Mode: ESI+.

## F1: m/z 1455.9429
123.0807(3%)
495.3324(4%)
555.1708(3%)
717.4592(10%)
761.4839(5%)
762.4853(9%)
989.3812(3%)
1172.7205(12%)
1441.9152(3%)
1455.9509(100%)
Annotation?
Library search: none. No formula scored well. RT 18.3 min.

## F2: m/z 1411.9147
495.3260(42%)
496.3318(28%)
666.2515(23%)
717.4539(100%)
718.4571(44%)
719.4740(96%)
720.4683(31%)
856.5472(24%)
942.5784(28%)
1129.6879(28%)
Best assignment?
Ion formula probably C78H132NaO20+. Another ion of the same compound would help confirm this. Much of the strong signal is not assigned to this ion. RT 18.3 min.

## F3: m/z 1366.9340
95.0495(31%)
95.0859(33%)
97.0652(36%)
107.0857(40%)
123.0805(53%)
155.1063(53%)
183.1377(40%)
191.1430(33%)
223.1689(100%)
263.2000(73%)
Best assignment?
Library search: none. No formula scored well. Fragments with one fitting formula: 107.0857 C8H11+, 97.0652 C6H9O+, 95.0859 C7H11+, 95.0495 C6H7O+. RT 18.3 min.

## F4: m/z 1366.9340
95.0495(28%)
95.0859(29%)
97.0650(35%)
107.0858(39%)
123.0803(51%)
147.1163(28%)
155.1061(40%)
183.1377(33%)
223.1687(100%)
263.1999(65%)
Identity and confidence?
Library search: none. No formula scored well. Fragments with one fitting formula: 107.0858 C8H11+, 97.0650 C6H9O+, 95.0859 C7H11+, 95.0495 C6H7O+. RT 18.3 min.

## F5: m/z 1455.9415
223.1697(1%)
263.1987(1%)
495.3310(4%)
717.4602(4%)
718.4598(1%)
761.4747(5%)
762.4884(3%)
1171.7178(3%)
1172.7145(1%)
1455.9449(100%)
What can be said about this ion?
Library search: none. No formula scored well. RT 18.4 min.

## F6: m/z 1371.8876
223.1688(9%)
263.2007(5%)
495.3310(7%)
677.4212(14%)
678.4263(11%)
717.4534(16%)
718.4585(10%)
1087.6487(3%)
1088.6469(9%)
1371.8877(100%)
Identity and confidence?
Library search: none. No formula scored well. RT 18.4 min.

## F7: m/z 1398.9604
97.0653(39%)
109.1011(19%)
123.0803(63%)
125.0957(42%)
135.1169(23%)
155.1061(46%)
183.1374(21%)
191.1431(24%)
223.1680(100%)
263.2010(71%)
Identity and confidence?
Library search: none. No formula scored well. Fragments with one fitting formula: 109.1011 C8H13+, 97.0653 C6H9O+. RT 18.4 min.

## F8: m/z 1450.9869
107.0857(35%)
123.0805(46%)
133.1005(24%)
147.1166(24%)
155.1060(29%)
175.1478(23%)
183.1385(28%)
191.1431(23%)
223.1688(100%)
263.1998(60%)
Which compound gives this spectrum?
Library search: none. No formula scored well. Fragments with one fitting formula: 107.0857 C8H11+. RT 18.4 min.

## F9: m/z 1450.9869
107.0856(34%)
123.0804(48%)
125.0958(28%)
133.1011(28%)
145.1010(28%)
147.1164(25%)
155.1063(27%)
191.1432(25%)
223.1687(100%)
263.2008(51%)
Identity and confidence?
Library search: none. No formula scored well. Fragments with one fitting formula: 107.0856 C8H11+. RT 18.4 min.

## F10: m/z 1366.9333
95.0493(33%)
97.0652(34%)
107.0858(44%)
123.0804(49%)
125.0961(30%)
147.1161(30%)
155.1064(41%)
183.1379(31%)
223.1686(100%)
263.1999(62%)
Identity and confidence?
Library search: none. No formula scored well. Fragments with one fitting formula: 107.0858 C8H11+, 97.0652 C6H9O+. RT 18.4 min.

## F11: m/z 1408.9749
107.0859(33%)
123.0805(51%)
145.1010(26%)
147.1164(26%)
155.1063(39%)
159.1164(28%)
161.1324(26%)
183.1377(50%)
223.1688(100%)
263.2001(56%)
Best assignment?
Ion formula probably C78H138NO20+. Confidence 0.51. RT 18.4 min.
Candidates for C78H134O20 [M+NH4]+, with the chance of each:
  COC1CC(C)OC(CCC(C)C(O)C(C)C2OC(=O)C=CC(C)=CCC(O)CC3CCCC(CC(OC)C(C)C(O)CC(O)C(C)C(C(C)C(O)C(C)CCC4CC(OC)CC(C)O4)OC(=O)C=CC(C)=CCC(O)CC4C=CCC(CC(OC)C(C)C(O)CC(O)C2C)O4)O3)C1: 18%
  none of these: 82%
Peak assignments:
  107.0859 C8H11+

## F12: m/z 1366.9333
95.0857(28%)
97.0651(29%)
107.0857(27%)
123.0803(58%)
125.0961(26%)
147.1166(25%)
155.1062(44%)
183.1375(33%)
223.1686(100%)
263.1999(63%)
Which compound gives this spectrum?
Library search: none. No formula scored well. Fragments with one fitting formula: 107.0857 C8H11+, 97.0651 C6H9O+, 95.0857 C7H11+. RT 18.4 min.

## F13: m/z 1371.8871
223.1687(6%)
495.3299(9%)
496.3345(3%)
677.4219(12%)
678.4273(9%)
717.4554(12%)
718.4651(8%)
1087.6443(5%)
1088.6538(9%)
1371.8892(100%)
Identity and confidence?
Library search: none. No formula scored well. RT 18.4 min.

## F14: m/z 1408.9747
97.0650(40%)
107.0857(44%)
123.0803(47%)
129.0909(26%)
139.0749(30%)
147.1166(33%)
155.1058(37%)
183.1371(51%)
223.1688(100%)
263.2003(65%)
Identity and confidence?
Ion formula probably C78H138NO20+. RT 18.4 min.

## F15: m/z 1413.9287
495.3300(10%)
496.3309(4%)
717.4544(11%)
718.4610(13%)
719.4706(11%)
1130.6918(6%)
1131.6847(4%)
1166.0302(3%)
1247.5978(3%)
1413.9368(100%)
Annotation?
Ion formula probably C78H134NaO20+. This scan alone may not settle the call. RT 18.4 min.

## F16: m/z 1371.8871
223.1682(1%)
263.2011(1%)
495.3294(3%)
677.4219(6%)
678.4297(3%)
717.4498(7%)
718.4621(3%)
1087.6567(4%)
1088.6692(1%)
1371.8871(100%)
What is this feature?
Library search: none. No formula scored well. RT 18.4 min.

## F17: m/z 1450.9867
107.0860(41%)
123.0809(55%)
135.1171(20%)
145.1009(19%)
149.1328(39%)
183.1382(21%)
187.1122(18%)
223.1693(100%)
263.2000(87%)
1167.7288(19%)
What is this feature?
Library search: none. No formula scored well. Fragments with one fitting formula: 107.0860 C8H11+. RT 18.5 min.

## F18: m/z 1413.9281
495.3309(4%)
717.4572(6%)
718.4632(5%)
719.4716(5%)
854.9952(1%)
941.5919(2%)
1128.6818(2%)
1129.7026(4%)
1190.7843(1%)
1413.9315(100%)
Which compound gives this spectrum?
Ion formula probably C78H132NaO20+. The selected precursor is its M+2 isotope peak. RT 18.5 min.

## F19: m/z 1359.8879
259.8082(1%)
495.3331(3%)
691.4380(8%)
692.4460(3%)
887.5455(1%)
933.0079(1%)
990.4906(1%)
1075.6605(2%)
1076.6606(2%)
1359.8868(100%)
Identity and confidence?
Ion formula probably C74H128NaO20+. RT 18.5 min.

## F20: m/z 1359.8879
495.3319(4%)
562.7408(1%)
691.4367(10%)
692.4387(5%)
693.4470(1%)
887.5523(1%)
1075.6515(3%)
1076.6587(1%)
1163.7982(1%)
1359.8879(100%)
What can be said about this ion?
Ion formula probably C74H128NaO20+. This scan alone may not settle the call. RT 18.5 min.

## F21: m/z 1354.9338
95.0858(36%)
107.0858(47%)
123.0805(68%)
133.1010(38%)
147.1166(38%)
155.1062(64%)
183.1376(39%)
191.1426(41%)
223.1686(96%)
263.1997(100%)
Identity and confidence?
Ion formula probably C74H132NO20+. Confidence 0.85. RT 18.5 min.
Peak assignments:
  107.0858 C8H11+
  95.0858 C7H11+

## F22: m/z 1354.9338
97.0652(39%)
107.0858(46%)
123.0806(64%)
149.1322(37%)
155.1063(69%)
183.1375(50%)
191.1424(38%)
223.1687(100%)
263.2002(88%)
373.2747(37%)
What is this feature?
Ion formula probably C74H132NO20+. Confidence 0.85. RT 18.5 min.
Peak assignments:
  373.2747 C24H37O3+
  107.0858 C8H11+
  97.0652 C6H9O+

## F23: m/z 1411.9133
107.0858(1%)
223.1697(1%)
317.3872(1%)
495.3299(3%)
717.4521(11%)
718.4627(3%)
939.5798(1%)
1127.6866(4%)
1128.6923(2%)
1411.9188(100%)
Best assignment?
Ion formula probably C78H132NaO20+. RT 18.5 min.

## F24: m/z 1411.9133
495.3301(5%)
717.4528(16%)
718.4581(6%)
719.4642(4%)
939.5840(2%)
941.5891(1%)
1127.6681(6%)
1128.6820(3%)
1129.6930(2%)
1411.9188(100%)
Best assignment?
Ion formula probably C78H132NaO20+. RT 18.5 min.

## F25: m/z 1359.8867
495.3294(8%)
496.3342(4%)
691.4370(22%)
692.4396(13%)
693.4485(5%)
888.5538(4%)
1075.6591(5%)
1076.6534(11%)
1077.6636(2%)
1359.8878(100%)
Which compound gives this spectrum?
Ion formula probably C74H128NaO20+. RT 18.5 min.

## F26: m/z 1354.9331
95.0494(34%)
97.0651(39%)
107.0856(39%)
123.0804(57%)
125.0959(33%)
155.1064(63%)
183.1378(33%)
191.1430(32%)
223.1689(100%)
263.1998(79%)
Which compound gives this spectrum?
Ion formula probably C74H132NO20+. Confidence 0.85. RT 18.5 min.
Peak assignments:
  107.0856 C8H11+
  97.0651 C6H9O+
  95.0494 C6H7O+

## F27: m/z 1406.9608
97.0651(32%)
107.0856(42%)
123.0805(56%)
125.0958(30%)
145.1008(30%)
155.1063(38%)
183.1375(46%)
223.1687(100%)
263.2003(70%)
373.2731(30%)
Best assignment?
Ion formula probably C78H136NO20+. This scan alone may not settle the call. RT 18.5 min.

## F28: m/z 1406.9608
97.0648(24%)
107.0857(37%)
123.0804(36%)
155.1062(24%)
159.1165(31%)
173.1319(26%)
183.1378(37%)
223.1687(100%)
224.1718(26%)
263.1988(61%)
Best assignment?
Ion formula probably C78H136NO20+. This scan alone may not settle the call. RT 18.5 min.

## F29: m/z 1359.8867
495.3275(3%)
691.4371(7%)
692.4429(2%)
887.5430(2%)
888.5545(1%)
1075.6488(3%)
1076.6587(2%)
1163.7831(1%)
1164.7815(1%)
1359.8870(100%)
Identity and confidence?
Ion formula probably C74H128NaO20+. RT 18.5 min.

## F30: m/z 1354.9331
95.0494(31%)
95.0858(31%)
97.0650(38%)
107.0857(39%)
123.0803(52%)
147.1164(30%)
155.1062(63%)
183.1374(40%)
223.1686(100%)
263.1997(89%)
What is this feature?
Ion formula probably C74H132NO20+. This scan alone may not settle the call. RT 18.5 min.

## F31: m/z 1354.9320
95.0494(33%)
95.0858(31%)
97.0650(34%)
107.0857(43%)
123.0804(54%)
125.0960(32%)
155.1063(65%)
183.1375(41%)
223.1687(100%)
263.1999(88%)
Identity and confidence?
Ion formula probably C74H132NO20+. Confidence 0.85. RT 18.5 min.
Peak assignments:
  107.0857 C8H11+
  97.0650 C6H9O+
  95.0858 C7H11+
  95.0494 C6H7O+

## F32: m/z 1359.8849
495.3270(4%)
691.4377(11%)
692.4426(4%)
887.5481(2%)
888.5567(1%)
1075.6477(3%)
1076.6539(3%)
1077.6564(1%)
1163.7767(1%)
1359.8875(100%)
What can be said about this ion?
Ion formula probably C74H128NaO20+. RT 18.5 min.

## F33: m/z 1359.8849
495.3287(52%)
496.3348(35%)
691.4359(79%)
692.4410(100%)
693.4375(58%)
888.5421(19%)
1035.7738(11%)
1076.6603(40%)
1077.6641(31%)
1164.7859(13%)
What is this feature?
Ion formula probably C74H128NaO20+. This scan alone may not settle the call. Much of the strong signal is not assigned to this ion. RT 18.5 min.

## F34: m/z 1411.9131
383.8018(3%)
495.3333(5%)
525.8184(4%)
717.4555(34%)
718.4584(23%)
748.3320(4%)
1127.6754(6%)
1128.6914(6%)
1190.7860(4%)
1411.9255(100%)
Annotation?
Ion formula probably C78H132NaO20+. RT 18.5 min.

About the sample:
Species: Theonella swinhoei
Instrument: Q Exactive
Preparation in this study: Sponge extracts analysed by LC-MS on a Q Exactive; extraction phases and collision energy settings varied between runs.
Study: Theonella swinhoei (white chemotype)
MassIVE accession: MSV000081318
